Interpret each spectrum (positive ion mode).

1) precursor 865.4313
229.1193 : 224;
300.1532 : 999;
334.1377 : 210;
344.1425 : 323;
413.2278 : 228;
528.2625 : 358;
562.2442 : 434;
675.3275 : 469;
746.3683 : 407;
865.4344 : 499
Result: Best ion formula, uncertain: C36H62N10NaO13+. This ion alone may not settle the call. Estimated probability 0.58. RT 4.0 min.

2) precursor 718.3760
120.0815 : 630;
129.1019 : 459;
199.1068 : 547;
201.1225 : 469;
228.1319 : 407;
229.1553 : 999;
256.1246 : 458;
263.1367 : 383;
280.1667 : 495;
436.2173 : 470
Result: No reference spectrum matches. Formula: undetermined. Fragments with one fitting formula: 120.0815 C8H10N+. Often a marker: 120.0815 (phenylalanine immonium); isomers are possible. RT 4.1 min.

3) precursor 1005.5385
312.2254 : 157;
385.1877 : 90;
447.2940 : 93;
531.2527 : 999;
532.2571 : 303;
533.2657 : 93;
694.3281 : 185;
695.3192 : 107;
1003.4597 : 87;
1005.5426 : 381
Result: Best ion formula, uncertain: C50H73N10O12+. Some main peaks are unassigned, so the spectrum may be mixed. RT 4.1 min.

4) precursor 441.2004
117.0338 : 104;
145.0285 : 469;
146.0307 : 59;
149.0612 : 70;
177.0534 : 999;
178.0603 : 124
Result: [M+H]+ of C24H28N2O6, probably Diferuloyl putrescine, COc1cc(C=CC(=O)NCCCCNC(=O)C=Cc2ccc(O)c(OC)c2)ccc1O. RT 4.2 min.

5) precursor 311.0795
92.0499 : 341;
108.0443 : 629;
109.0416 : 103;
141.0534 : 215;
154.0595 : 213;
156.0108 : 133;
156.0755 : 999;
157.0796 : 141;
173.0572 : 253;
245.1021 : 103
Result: [M+H]+ of C12H14N4O4S, probably Sulfadimethoxine, COc1cc(NS(=O)(=O)c2ccc(N)cc2)nc(OC)n1. RT 4.3 min.

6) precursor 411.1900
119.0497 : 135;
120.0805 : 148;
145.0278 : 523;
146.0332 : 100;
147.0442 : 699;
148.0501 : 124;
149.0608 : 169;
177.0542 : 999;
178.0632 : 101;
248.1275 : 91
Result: [M+H]+ of C23H26N2O5, probably COc1cc(C=CC(=O)NCCCCNC(=O)C=Cc2ccc(O)cc2)ccc1O. Class: Cinnamic acids and derivatives. Estimated probability 0.77. RT 4.3 min.
Structure candidates for C23H26N2O5 [M+H]+, most likely first: COc1cc(C=CC(=O)NCCCCNC(=O)C=Cc2ccc(O)cc2)ccc1O (0.77); other (0.23)
Peak assignments: 248.1275 = C14H18NO3+; 178.0632 = C10H10O3+•; 177.0542 = C10H9O3+ feruloyl acylium; 147.0442 = C9H7O2+ coumaroyl acylium; 145.0278 = C9H5O2+; 120.0805 = C8H10N+; 119.0497 = C8H7O+

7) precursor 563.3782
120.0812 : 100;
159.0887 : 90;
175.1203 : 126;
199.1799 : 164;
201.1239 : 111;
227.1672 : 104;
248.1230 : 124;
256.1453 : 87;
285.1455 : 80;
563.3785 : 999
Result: Ion formula C30H51N4O6+; adduct and structure open. Class: Steroids and steroid derivatives. A better scan would help confirm this. Estimated probability 0.94. RT 4.4 min.
Peak assignments: 563.3785 = C30H51N4O6+ (precursor); 285.1455 = C13H21N2O5+; 256.1453 = C15H18N3O+; 248.1230 = C9H18N3O5+; 227.1672 = C16H21N+•; 201.1239 = C9H17N2O3+; 199.1799 = C11H23N2O+; 120.0812 = C8H10N+

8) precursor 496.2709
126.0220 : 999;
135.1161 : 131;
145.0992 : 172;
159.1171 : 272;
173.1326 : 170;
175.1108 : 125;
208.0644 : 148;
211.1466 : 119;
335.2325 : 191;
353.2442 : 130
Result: Likely formula C26H41NO6S ([M+H]+, ion C26H42NO6S+). Class: Steroids and steroid derivatives. Estimated probability 0.79. RT 4.4 min.
Peak assignments: 208.0644 = C7H14NO4S+; 175.1108 = C12H15O+; 173.1326 = C13H17+; 159.1171 = C12H15+; 135.1161 = C10H15+; 126.0220 = C2H8NO3S+

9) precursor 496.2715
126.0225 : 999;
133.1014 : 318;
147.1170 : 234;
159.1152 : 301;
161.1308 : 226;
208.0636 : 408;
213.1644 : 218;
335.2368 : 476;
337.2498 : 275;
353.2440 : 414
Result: Best ion formula, uncertain: C26H42NO6S+. Class: Steroids and steroid derivatives. A better scan would help confirm this. Estimated probability 0.87. RT 4.5 min.
Peak assignments: 335.2368 = C24H31O+; 213.1644 = C16H21+; 208.0636 = C7H14NO4S+; 147.1170 = C11H15+; 133.1014 = C10H13+; 126.0225 = C2H8NO3S+

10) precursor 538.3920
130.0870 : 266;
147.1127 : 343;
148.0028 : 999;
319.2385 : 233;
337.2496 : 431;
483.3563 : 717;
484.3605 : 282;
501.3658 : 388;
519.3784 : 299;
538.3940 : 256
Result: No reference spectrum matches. Formula: undetermined. Fragments with one fitting formula: 147.1127 C6H15N2O2+, 130.0870 C6H12NO2+. RT 4.5 min.

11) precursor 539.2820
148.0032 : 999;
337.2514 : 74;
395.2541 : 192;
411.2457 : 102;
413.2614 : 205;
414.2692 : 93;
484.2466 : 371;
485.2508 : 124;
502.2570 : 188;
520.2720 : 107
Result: [M+Na]+ of C26H45NO7S; a weak lead is Taurocholic acid, CC(CCC(=O)NCCS(=O)(=O)O)C1CCC2C3C(O)CC4CC(O)CCC4(C)C3CC(O)C12C or something close to it. What was isolated is the M+1 isotope of that ion. Estimated probability 0.60. RT 4.6 min.

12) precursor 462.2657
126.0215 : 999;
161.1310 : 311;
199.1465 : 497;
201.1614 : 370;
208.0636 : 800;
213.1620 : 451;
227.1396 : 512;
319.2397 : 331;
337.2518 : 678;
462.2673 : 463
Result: Ion formula C26H40NO4S+; adduct and structure open. This ion alone may not settle the call. RT 4.6 min.

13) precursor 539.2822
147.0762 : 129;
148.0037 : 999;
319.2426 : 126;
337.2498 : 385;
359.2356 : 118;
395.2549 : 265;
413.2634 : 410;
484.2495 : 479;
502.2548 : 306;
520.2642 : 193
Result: Best ion formula, uncertain: C26H45NNaO7S+. What was isolated is the M+1 isotope of that ion. Estimated probability 0.56. RT 4.7 min.

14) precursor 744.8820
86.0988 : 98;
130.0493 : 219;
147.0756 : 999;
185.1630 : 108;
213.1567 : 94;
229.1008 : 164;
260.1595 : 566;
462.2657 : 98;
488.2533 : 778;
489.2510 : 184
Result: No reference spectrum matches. Formula: undetermined. Fragments with one fitting formula: 147.0756 C5H11N2O3+, 130.0493 C5H8NO3+. RT 4.8 min.

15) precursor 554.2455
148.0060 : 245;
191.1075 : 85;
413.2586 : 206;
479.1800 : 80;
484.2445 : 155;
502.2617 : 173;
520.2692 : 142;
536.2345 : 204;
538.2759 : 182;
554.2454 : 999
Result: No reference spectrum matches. Candidate ion formulas, none certain: C27H35F3N3O6+, score 0.11; C30H37FN3O4S+, score 0.10. RT 4.9 min.

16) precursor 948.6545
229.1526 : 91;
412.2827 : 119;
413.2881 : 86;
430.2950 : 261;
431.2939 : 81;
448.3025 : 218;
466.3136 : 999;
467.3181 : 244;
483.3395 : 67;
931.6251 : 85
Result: [2M+NH4]+ of C26H43NO6, probably glycocholic acid, CC(CCC(=O)NCC(=O)O)C1CCC2C3C(O)CC4CC(O)CCC4(C)C3CC(O)C12C. Class: Steroids and steroid derivatives. This ion alone may not settle the call. Estimated probability 0.78. RT 4.9 min.
Peak assignments: 931.6251 = C52H87N2O12+ loss of NH3; 431.2939 = C30H39O2+; 430.2950 = C26H40NO4+

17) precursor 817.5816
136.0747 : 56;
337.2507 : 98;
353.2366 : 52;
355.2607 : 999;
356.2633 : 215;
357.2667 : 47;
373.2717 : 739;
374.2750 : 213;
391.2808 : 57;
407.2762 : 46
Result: Ion formula C48H81O10+; adduct and structure open. A better scan would help confirm this. RT 5.0 min.

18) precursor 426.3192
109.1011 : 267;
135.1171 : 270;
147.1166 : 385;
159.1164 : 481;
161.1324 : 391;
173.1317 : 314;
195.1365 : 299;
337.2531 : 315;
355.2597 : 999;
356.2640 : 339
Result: Ion formula C24H44NO5+; adduct and structure open. RT 5.0 min.

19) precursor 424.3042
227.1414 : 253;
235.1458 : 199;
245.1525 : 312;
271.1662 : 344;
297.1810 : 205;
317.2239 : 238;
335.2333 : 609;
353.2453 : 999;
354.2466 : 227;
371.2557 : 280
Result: Ion formula C24H42NO5+; adduct and structure open. A better scan would help confirm this. RT 5.1 min.

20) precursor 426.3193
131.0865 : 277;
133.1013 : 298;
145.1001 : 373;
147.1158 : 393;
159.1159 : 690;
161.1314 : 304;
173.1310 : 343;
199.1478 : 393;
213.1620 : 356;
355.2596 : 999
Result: Ion formula C24H44NO5+; adduct and structure open. Class: Steroids and steroid derivatives. Estimated probability 1.00. RT 5.2 min.
Peak assignments: 199.1478 = C15H19+; 161.1314 = C12H17+; 159.1159 = C12H15+; 147.1158 = C11H15+; 133.1013 = C10H13+; 131.0865 = C10H11+

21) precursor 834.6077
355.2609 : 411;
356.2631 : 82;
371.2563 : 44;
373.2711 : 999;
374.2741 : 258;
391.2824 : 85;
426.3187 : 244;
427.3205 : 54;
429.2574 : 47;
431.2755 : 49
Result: Ion formula C48H84NO10+; adduct and structure open. RT 5.3 min.

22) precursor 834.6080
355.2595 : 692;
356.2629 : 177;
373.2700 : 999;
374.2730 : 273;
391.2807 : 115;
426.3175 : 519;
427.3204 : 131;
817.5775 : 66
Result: Ion formula C48H84NO10+; adduct and structure open. This ion alone may not settle the call. RT 5.4 min.

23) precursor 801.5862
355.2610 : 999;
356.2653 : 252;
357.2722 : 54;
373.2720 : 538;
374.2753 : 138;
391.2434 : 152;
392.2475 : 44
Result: Best ion formula, uncertain: C48H81O9+. A better scan would help confirm this. Estimated probability 0.67. RT 5.5 min.
Structure candidates for C48H80O9 [M+H]+, most likely first: CC(CCC(=O)O)C1CCC(C)C2C(O)CC3CC(OC(=O)CCC(C)C4CCC5C6C(O)CC7CC(O)CCC7(C)C6CC(O)C45C)CCC3(C)C2CC(O)C1 (0.11); other (0.89)
Peak assignments: 391.2434 = C30H31+; 373.2720 = C24H37O3+; 355.2610 = C24H35O2+

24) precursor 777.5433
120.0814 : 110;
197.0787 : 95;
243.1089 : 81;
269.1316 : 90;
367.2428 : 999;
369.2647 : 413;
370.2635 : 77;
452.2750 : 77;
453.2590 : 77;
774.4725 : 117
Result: Best ion formula, uncertain: C40H77N2O12+. Estimated probability 0.66. RT 5.5 min.
Peak assignments: 369.2647 = C21H37O5+; 269.1316 = C21H17+; 243.1089 = C8H19O8+; 120.0814 = C8H10N+

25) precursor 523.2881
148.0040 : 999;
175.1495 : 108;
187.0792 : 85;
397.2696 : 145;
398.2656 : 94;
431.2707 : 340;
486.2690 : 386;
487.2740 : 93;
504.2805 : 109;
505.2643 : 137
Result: Best ion formula, uncertain: C26H45NNaO6S+. What was isolated is the M+1 isotope of that ion. Estimated probability 0.81. RT 5.5 min.

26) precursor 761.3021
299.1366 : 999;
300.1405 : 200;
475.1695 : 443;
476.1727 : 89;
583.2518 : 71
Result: [M+H]+ of C39H44N4O12; a weak lead is Bilirubin glucuronide, C=CC1=C(C)C(=Cc2[nH]c(Cc3[nH]c(C=C4NC(=O)C(C)=C4C=C)c(C)c3CCC(=O)O)c(CCC(=O)OC3OC(C(=O)O)C(O)C(O)C3O)c2C)NC1=O or something close to it. Class: Tetrapyrroles and derivatives. Estimated probability 0.53. RT 5.7 min.
Structure candidates for C39H44N4O12 [M+H]+, most likely first: Bilirubin glucuronide, C=CC1=C(C)C(=Cc2[nH]c(Cc3[nH]c(C=C4NC(=O)C(C)=C4C=C)c(C)c3CCC(=O)O)c(CCC(=O)OC3OC(C(=O)O)C(O)C(O)C3O)c2C)NC1=O (0.23); mono(glucosyluronic acid)bilirubin, C=CC1=C(C)C(=Cc2[nH]c(Cc3[nH]c(C=C4NC(=O)C(C)=C4C=C)c(C)c3CCC(=O)OC3OC(C(=O)O)C(O)C(O)C3O)c(CCC(=O)O)c2C)NC1=O (0.21); C=CC1=C(C)C(=Cc2[nH]c(Cc3[nH]c(C=C4NC(=O)C(C)=C4C=C)c(C)c3CCC(=O)O)c(CCC(=O)OC3C(O)C(O)OC(C(=O)O)C3O)c2C)NC1=O (0.03); C=CC1=C(C)C(=Cc2[nH]c(Cc3[nH]c(C=C4NC(=O)C(C)=C4C=C)c(C)c3CCC(=O)O)c(CCC(=O)OC3C(O)OC(C(=O)O)C(O)C3O)c2C)NC1=O (0.03); other (0.50)

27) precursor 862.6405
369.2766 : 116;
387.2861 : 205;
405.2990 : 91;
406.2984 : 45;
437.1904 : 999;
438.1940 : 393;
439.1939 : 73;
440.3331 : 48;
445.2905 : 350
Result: Best ion formula, uncertain: C50H88NO10+. This ion alone may not settle the call. RT 6.0 min.

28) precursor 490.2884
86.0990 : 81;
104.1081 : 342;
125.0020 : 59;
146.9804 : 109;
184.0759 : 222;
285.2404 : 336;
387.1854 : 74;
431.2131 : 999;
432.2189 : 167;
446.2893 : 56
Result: Ion formula C22H46NNaO7P+; adduct and structure open. A better scan would help confirm this. RT 6.0 min.

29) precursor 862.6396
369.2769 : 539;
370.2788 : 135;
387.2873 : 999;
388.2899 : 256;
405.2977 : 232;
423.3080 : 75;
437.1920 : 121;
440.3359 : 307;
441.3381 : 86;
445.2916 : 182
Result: Best ion formula, uncertain: C50H88NO10+. This ion alone may not settle the call. Estimated probability 0.68. RT 6.1 min.
Peak assignments: 445.2916 = C34H37+; 440.3359 = C25H46NO5+; 423.3080 = C25H43O5+; 405.2977 = C25H41O4+; 387.2873 = C25H39O3+; 369.2769 = C25H37O2+

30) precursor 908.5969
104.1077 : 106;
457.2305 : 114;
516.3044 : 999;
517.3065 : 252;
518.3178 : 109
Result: Best ion formula, uncertain: C50H87NO11P+. A better scan would help confirm this. Estimated probability 0.66. RT 6.2 min.
Peak assignments: 518.3178 = C30H47O5P+•; 104.1077 = C5H14NO+

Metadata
Source: Mus musculus
Acquired on: maXis 4G
Study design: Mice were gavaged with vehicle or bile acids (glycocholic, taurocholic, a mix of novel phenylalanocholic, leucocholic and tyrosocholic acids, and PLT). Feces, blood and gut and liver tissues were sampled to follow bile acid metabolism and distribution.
This injection: material: jejunum; extract: methanol-water (7:3); treatment: glycocholic acid gavage
Data set: Bile acids gavage experiment
Tags: bile acids, mice
MassIVE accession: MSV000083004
